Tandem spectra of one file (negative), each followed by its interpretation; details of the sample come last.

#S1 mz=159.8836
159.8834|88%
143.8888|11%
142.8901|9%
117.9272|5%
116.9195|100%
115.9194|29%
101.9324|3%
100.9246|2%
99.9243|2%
Reads as inorganic or metal-containing ion. Confidence 0.80. The spectrum may be mixed. RT = 464 s CE 40.

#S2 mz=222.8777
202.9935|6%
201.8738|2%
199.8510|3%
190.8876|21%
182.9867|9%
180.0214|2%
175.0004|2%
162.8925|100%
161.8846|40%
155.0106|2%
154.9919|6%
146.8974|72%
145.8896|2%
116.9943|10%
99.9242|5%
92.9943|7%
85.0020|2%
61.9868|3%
Reads as inorganic or metal-containing ion. Confidence 0.80. RT = 452 s CE 40.

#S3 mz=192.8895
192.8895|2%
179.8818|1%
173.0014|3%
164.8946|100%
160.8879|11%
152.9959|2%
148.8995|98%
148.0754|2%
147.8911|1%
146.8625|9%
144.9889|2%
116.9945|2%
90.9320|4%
Reads as inorganic or metal-containing ion. Confidence 0.80. RT = 452 s CE 40.

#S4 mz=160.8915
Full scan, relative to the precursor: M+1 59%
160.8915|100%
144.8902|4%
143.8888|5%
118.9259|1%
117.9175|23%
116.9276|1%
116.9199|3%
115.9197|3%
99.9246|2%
Reads as inorganic or metal-containing ion. Confidence 0.80. RT = 461 s CE 40.

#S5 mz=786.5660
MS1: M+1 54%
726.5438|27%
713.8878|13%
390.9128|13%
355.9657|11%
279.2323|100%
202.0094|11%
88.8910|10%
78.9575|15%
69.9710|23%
Tentatively the lipid PC O-34:3 (C42H80NO7P, [M+HCOO]-). A better scan would help confirm this. Confidence 0.67. RT = 463 s CE 40.
Peak formulas, by exact mass: 279.2323: C18H31O2-; 726.5438: C41H77NO7P- (C2H4O2 lost)

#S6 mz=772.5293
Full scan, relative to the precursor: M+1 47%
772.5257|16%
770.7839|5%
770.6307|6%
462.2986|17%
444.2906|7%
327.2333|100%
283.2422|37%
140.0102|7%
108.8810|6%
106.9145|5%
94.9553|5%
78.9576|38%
Tentatively the lipid PE 40:6 (C45H78NO8P, [M-H-H2O]-). Another ion of the same compound would help confirm this. Confidence 0.57. RT = 465 s CE 40.
Peak formulas, by exact mass: 283.2422: C21H31-; 327.2333: C22H31O2-; 462.2986: C23H45NO6P-; 772.5257: C45H75NO7P- precursor

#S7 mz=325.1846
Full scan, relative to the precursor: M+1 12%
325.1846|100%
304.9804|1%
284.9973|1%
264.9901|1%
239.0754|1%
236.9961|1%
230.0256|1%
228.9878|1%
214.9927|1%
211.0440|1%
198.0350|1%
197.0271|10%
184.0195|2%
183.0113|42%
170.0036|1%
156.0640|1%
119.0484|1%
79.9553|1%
[M-H]- of C18H30O3S; a weak lead is 4-dodecan-6-ylbenzenesulfonic acid, CCCCCCC(CCCCC)c1ccc(S(=O)(=O)O)cc1 or something close to it. Class: Benzene and substituted derivatives. Confidence 0.52. RT = 463 s CE 40.
Ranked candidates for C18H30O3S [M-H]-: 4-dodecan-3-ylbenzenesulfonic acid, CCCCCCCCCC(CC)c1ccc(S(=O)(=O)O)cc1 0.30; 4-dodecan-2-ylbenzenesulfonic acid, CCCCCCCCCCC(C)c1ccc(S(=O)(=O)O)cc1 0.09; 4-dodecan-6-ylbenzenesulfonic acid, CCCCCCC(CCCCC)c1ccc(S(=O)(=O)O)cc1 0.03; 4-(4,6,8-trimethylnonan-3-yl)benzenesulfonic acid, CCC(c1ccc(S(=O)(=O)O)cc1)C(C)CC(C)CC(C)C 0.03; none of these 0.55
Peak formulas, by exact mass: 183.0113: C8H7O3S-; 197.0271: C9H9O3S-; 325.1846: C18H29O3S- precursor

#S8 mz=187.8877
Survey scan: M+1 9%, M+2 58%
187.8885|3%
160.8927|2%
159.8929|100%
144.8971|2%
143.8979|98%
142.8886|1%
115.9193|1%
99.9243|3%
Reads as inorganic or metal-containing ion. Confidence 0.80. RT = 443 s CE 40.

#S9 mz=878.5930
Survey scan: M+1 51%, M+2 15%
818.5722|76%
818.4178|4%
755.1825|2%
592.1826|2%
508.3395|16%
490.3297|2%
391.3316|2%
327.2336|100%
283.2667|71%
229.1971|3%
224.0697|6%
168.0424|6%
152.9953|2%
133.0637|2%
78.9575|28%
Tentatively the lipid PC 40:6 (C48H84NO8P, [M+HCOO]-). Confidence 0.53. RT = 458 s CE 40.
Peak formulas, by exact mass: 168.0424: C4H11NO4P-; 224.0697: C7H15NO5P-; 327.2336: C22H31O2-; 508.3395: C25H51NO7P-; 818.5722: C47H81NO8P- (C2H4O2 lost)

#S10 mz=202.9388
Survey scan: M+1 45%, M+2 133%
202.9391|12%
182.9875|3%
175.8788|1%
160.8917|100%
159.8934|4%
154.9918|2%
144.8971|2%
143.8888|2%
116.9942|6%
Reads as inorganic or metal-containing ion. Confidence 0.80. RT = 463 s CE 40.

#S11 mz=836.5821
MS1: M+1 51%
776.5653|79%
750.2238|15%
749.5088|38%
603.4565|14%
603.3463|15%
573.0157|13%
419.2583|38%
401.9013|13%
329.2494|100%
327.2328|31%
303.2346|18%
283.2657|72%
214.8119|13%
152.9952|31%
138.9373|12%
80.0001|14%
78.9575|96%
Tentative composition C47H83NO9P-. RT = 452 s CE 40.

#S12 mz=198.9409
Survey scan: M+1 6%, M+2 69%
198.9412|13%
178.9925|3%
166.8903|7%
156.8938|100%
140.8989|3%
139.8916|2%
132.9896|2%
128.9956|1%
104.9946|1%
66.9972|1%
Reads as inorganic or metal-containing ion. Confidence 0.80. RT = 464 s CE 40.

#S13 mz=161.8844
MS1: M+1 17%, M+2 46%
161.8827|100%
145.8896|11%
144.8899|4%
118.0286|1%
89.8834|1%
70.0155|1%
Reads as inorganic or metal-containing ion. Confidence 0.80. RT = 464 s CE 40.

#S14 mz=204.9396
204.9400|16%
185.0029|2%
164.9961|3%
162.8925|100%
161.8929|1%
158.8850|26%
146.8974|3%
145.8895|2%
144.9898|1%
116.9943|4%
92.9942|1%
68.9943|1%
Reads as inorganic or metal-containing ion. Confidence 0.80. RT = 446 s CE 40.

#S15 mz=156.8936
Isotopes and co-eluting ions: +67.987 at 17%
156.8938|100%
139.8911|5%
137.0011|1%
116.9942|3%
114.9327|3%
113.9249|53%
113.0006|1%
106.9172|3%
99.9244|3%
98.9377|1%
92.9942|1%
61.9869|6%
Reads as inorganic or metal-containing ion. Confidence 0.80. RT = 451 s CE 40.

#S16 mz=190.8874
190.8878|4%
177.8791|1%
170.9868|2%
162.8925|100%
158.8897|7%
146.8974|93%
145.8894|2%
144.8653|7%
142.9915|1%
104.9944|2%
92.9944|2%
Reads as inorganic or metal-containing ion. Confidence 0.80. RT = 451 s CE 40.

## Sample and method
Source: Mus musculus
Acquired on: Thermo Q Exactive Plus Orbitrap
Treatment: transverse aortic constriction
Genotype: hepatocyte-specific Fgf21 knockout (Alb-Cre)
Material: heart
Method: negative ion mode, reversed phase C18
Time: 8 weeks post-surgery
Sample metadata: sample source: Heart
Project: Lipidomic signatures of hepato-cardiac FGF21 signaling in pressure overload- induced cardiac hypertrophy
